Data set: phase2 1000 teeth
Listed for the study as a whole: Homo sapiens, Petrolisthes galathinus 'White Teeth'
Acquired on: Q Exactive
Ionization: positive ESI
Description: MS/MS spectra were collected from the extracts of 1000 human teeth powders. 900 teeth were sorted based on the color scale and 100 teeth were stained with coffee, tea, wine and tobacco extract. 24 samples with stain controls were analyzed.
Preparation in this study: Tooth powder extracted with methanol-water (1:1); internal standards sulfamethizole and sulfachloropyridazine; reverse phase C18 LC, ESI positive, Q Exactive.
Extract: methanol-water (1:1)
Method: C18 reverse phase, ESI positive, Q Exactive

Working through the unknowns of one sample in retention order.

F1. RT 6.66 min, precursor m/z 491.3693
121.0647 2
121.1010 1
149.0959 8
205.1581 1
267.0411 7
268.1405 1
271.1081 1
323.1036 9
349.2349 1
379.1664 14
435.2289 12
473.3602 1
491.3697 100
Best ion formula, uncertain: C28H52NaO5+. This scan alone may not settle the call.

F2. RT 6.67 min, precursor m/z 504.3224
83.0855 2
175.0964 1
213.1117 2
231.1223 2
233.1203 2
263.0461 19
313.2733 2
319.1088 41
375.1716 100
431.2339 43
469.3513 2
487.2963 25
[M+NH4]+ of C29H43O4P; best candidate, uncertain: CC(C)(C)c1cc2c(c(C(C)(C)C)c1)OP(=O)(O)Oc1c(cc(C(C)(C)C)cc1C(C)(C)C)C2. (p = 0.63).
Peaks:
- 487.2963 C29H44O4P+ (loss of NH3)
- 431.2339 C25H36O4P+ (loss of C4H11N)
- 375.1716 C21H28O4P+
- 319.1088 C17H20O4P+
- 263.0461 C13H12O4P+
Ranked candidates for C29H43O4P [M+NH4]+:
- 0.63 CC(C)(C)c1cc2c(c(C(C)(C)C)c1)OP(=O)(O)Oc1c(cc(C(C)(C)C)cc1C(C)(C)C)C2
- 0.37 something else

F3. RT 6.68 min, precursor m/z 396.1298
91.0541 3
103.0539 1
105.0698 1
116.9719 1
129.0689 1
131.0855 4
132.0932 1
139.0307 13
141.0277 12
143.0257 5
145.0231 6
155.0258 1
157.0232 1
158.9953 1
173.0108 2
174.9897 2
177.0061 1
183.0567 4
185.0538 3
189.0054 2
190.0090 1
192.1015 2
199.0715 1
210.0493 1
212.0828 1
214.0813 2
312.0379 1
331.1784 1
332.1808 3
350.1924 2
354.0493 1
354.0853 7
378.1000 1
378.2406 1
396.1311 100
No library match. Formula: undetermined. Small ions: 131.0855 C10H11+, 105.0698 C8H9+, 103.0539 C8H7+, 91.0541 C7H7+. Often a marker: 91.0541 (benzyl or tropylium); isomers are possible.

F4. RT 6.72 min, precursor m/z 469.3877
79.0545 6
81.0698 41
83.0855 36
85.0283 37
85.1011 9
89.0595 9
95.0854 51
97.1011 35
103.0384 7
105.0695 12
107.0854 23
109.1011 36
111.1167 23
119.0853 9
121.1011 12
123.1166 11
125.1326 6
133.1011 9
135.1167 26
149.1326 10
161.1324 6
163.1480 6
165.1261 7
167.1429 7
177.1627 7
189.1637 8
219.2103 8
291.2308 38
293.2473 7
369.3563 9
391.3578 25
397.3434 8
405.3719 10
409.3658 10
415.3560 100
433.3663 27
Best ion formula, uncertain: C28H53O5+. This scan alone may not settle the call. (p = 0.72).
Peaks:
- 433.3663 C28H49O3+ (loss of 2 H2O)
- 415.3560 C28H47O2+ (loss of 3 H2O)
- 409.3658 C26H49O3+ (loss of C2H4O2)
- 405.3719 C27H49O2+ (loss of CH2O2 + H2O)
- 391.3578 C26H47O2+ (loss of C2H6O3)
- 293.2473 C19H33O2+
- 219.2103 C16H27+
- 189.1637 C14H21+
- 177.1627 C13H21+
- 167.1429 C11H19O+
- 163.1480 C12H19+
- 161.1324 C12H17+
- 149.1326 C11H17+
- 135.1167 C10H15+
- 133.1011 C10H13+
- 125.1326 C9H17+
- 123.1166 C9H15+
- 121.1011 C9H13+
- 119.0853 C9H11+
- 111.1167 C8H15+
- 109.1011 C8H13+
- 107.0854 C8H11+
- 105.0695 C8H9+
- 103.0384 C4H7O3+
- 97.1011 C7H13+
- 95.0854 C7H11+
- 85.1011 C6H13+
- 85.0283 C4H5O2+
- 83.0855 C6H11+
- 81.0698 C6H9+
- 79.0545 C6H7+

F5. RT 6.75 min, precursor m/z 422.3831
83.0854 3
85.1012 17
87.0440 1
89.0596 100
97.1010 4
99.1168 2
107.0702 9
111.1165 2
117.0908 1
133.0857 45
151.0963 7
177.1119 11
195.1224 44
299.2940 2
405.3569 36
Tentatively 2-[2-[2-(2-pentadecoxyethoxy)ethoxy]ethoxy]ethanol, CCCCCCCCCCCCCCCOCCOCCOCCOCCO or a related isomer (C23H48O5, [M+NH4]+). Class: Organooxygen compounds. (p = 0.52).
Peaks:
- 405.3569 C23H49O5+ (loss of NH3)
- 195.1224 C8H19O5+
- 151.0963 C6H15O4+
- 107.0702 C4H11O3+
- 97.1010 C7H13+
- 85.1012 C6H13+
Ranked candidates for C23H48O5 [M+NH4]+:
- 0.52 2-[2-[2-(2-pentadecoxyethoxy)ethoxy]ethoxy]ethanol, CCCCCCCCCCCCCCCOCCOCCOCCOCCO
- 0.48 something else

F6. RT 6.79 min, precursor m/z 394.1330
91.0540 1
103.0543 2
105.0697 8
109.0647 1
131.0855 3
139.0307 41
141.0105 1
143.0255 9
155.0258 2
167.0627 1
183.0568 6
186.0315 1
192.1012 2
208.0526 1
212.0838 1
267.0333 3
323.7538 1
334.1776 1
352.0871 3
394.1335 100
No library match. Candidate ion formulas, none certain: C21H26Cl2NO2+ (score 0.39, explains 95%). Small ions: 131.0855 C10H11+, 105.0697 C8H9+.

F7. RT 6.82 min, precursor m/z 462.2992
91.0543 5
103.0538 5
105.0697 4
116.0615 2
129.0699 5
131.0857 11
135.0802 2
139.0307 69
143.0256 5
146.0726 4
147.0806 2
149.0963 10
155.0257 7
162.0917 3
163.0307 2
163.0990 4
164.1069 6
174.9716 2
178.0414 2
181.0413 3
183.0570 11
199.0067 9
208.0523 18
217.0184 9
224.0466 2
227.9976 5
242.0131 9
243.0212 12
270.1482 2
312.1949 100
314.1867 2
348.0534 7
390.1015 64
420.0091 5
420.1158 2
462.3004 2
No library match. Formula: undetermined. Small ions: 164.1069 C10H14NO+, 149.0963 C10H13O+, 131.0857 C10H11+, 129.0699 C10H9+.

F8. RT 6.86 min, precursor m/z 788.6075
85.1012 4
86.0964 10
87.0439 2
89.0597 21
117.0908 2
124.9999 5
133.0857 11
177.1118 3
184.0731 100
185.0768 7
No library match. Formula: undetermined. Small ions: 133.0857 C6H13O3+, 89.0597 C4H9O2+, 86.0964 C5H12N+. Often a marker: 89.0597 (polyethylene glycol unit); isomers are possible.

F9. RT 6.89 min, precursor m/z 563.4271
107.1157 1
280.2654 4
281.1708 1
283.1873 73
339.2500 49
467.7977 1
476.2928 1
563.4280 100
Best ion formula, uncertain: C32H60NaO6+. (p = 0.67).
Peaks:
- 563.4280 precursor
- 339.2500 C18H36NaO4+
- 283.1873 C14H28NaO4+

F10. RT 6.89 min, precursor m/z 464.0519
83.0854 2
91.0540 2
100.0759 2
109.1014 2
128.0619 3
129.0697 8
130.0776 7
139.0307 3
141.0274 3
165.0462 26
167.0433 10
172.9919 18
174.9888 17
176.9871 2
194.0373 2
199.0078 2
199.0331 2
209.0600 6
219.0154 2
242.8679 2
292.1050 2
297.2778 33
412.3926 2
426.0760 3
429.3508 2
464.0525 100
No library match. Formula: undetermined. Small ions: 129.0697 C10H9+, 109.1014 C8H13+, 100.0759 C5H10NO+, 91.0540 C7H7+.

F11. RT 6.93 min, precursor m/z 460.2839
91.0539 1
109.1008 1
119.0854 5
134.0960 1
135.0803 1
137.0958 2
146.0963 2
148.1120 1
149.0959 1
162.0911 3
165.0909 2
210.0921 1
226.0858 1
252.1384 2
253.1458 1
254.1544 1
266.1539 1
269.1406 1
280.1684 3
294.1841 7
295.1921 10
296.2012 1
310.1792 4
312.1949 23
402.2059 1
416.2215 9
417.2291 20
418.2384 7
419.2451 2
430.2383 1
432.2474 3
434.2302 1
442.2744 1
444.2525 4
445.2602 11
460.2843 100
Best ion formula, uncertain: C30H38NO3+. This scan alone may not settle the call. (p = 0.68).
Peaks:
- 460.2843 precursor
- 445.2602 C29H35NO3+•
- 444.2525 C29H34NO3+ (loss of CH4)
- 418.2384 C27H32NO3+ (loss of C3H6)
- 417.2291 C27H31NO3+•
- 416.2215 C27H30NO3+ (loss of C3H8)
- 402.2059 C26H28NO3+ (loss of C4H10)
- 312.1949 C20H26NO2+
- 310.1792 C20H24NO2+
- 295.1921 C20H25NO+•
- 294.1841 C20H24NO+
- 280.1684 C19H22NO+
- 266.1539 C18H20NO+
- 252.1384 C17H18NO+
- 165.0909 C10H13O2+
- 162.0911 C10H12NO+
- 146.0963 C10H12N+
- 137.0958 C9H13O+
- 135.0803 C9H11O+
- 119.0854 C9H11+
- 109.1008 C8H13+

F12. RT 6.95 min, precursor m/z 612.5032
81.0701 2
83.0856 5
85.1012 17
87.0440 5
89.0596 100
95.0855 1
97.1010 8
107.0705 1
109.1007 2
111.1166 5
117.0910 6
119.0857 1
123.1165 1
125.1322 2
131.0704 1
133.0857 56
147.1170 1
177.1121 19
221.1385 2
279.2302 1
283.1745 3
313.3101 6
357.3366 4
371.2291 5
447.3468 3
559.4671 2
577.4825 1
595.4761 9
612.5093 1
Tentatively CCCCCCCCCCCCCCCCOCCOCCOCCOCCOCCOCCOCCOCCO or a related isomer (C32H66O9, [M+NH4]+). Class: Organooxygen compounds. (p = 0.54).
Peaks:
- 612.5093 precursor
- 595.4761 C32H67O9+ (loss of NH3)
- 313.3101 C20H41O2+
- 117.0910 C6H13O2+
- 111.1166 C8H15+
- 97.1010 C7H13+
- 87.0440 C4H7O2+
- 85.1012 C6H13+
- 83.0856 C6H11+
Ranked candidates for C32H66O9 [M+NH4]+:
- 0.54 CCCCCCCCCCCCCCCCOCCOCCOCCOCCOCCOCCOCCOCCO
- 0.46 something else

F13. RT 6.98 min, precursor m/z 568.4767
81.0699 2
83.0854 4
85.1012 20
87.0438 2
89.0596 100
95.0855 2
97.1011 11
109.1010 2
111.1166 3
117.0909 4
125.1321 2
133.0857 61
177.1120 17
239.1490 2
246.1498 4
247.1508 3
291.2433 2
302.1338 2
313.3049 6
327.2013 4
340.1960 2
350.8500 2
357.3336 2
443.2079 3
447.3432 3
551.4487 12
Tentatively CCCCCCCCCCCCCCCCOCCOCCOCCOCCOCCOCCOCCO or a related isomer (C30H62O8, [M+NH4]+). Class: Organooxygen compounds. (p = 0.70).
Peaks:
- 551.4487 C30H63O8+ (loss of NH3)
- 327.2013 C14H31O8+
- 117.0909 C6H13O2+
- 97.1011 C7H13+
- 85.1012 C6H13+
Ranked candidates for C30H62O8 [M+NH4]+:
- 0.70 CCCCCCCCCCCCCCCCOCCOCCOCCOCCOCCOCCOCCO
- 0.30 something else

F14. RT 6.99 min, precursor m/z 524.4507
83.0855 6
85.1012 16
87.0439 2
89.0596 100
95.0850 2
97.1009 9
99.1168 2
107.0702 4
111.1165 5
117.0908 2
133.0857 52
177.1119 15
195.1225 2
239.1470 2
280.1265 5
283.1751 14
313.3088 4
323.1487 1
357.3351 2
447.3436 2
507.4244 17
Tentatively CCCCCCCCCCCCCCCCOCCOCCOCCOCCOCCOCCO or a related isomer (C28H58O7, [M+NH4]+). Class: Organooxygen compounds. (p = 0.57).
Peaks:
- 507.4244 C28H59O7+ (loss of NH3)
- 283.1751 C12H27O7+
- 111.1165 C8H15+
- 97.1009 C7H13+
- 85.1012 C6H13+
- 83.0855 C6H11+
Ranked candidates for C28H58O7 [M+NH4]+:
- 0.57 CCCCCCCCCCCCCCCCOCCOCCOCCOCCOCCOCCO
- 0.43 something else

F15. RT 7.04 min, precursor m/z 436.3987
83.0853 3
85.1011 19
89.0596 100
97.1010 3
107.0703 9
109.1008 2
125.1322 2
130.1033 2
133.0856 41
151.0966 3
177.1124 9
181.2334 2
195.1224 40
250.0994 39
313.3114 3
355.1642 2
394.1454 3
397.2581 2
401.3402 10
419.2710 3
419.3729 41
Likely 2-[2-[2-(2-hexadecoxyethoxy)ethoxy]ethoxy]ethanol, CCCCCCCCCCCCCCCCOCCOCCOCCOCCO or a close isomer (C24H50O5, [M+NH4]+). Class: Organooxygen compounds. (p = 0.71).
Peaks:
- 419.3729 C24H51O5+ (loss of NH3)
- 195.1224 C8H19O5+
- 107.0703 C4H11O3+
- 85.1011 C6H13+
Ranked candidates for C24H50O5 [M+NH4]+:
- 0.71 2-[2-[2-(2-hexadecoxyethoxy)ethoxy]ethoxy]ethanol, CCCCCCCCCCCCCCCCOCCOCCOCCOCCO
- 0.29 something else

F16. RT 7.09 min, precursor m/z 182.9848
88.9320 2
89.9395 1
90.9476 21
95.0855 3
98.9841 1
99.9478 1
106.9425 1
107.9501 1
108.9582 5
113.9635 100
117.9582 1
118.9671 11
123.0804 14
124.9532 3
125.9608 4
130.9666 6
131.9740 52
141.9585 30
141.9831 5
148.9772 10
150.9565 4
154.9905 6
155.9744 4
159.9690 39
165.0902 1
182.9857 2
Likely inorganic or metal-containing ion. (p = 0.80)
